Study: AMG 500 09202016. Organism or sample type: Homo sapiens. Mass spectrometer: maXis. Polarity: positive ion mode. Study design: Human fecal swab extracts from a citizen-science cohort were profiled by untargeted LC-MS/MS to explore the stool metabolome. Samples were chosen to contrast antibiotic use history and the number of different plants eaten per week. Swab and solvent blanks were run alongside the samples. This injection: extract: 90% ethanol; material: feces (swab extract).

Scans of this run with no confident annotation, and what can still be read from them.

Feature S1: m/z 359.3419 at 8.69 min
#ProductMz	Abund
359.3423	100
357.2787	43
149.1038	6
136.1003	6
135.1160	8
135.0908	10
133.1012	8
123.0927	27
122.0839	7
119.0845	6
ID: Small ions: 133.1012 C10H13+.

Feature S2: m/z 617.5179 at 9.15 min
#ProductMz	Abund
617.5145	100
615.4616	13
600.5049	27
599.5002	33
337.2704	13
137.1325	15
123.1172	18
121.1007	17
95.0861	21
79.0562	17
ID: Small ions: 137.1325 C10H17+, 123.1172 C9H15+, 121.1007 C9H13+, 95.0861 C7H11+.

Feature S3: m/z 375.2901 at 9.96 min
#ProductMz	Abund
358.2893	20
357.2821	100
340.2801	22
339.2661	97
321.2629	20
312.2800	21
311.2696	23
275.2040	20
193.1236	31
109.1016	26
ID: The ion is C24H39O3+.

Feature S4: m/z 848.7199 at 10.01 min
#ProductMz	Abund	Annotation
848.7205	48	C48H98NO10+ precursor
808.0017	2
569.4035	2
313.2992	2
312.2998	20
311.2945	94	C20H39O2+
285.2698	2
284.2672	20
283.2639	100	C18H35O2+
ID: Tentatively CCCCCCCCCCCCCCCCCC(=O)OCCOCCOCCOCCOCCOCCOCCOC(=O)CCCCCCCCCCCCCCC or a related isomer (C48H94O10, [M+NH4]+). Likely class: Glycerolipids. Estimated probability 0.53.
Ranked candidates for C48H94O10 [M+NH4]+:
- CCCCCCCCCCCCCCCCCC(=O)OCCOCCOCCOCCOCCOCCOCCOC(=O)CCCCCCCCCCCCCCC 0.44
- none of these 0.56

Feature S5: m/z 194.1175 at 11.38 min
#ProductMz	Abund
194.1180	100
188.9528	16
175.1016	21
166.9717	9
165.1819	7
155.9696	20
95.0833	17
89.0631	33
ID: Tentative composition C11H16NO2+. This scan alone may not settle the call. Some main peaks are unassigned, so the spectrum may be mixed.
